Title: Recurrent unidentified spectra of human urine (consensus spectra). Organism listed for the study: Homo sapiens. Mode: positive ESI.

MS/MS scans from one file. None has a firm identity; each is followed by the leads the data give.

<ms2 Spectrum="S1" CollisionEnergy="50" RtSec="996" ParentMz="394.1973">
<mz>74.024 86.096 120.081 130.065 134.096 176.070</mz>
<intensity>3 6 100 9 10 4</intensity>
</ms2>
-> Ion C19H28N3O6+, likely [M+H]+ of C19H27N3O6; structure open.
Possible structures for C19H27N3O6 [M+H]+ (probability): Asp-Phe-Leu, CC(C)CC(NC(=O)C(Cc1ccccc1)NC(=O)C(N)CC(=O)O)C(=O)O (6%) | Phe-Asp-Leu, CC(C)CC(NC(=O)C(CC(=O)O)NC(=O)C(N)Cc1ccccc1)C(=O)O (4%) | Phe-Asp-Ile, CCC(C)C(NC(=O)C(CC(=O)O)NC(=O)C(N)Cc1ccccc1)C(=O)O (4%) | something else (86%)
Peaks: 86.096: C5H12N+ | 120.081: C8H10N+ | 130.065: C9H8N+ | 134.096: C9H12N+

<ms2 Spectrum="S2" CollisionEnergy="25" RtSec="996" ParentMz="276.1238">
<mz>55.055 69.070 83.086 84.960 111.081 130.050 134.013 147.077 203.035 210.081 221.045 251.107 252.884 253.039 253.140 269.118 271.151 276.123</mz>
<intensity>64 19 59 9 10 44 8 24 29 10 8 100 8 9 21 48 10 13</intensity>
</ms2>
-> Small ions: 130.050 C5H8NO3+, 111.081 C7H11O+, 83.086 C6H11+, 69.070 C5H9+, 55.055 C4H7+.

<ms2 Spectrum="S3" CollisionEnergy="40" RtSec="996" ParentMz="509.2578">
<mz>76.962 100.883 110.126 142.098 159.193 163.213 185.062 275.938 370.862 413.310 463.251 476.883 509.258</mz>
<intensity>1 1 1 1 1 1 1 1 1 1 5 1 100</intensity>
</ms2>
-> Neutral losses: CH2O2 to 463.251. Small ions: 142.098 C6H12N3O+.
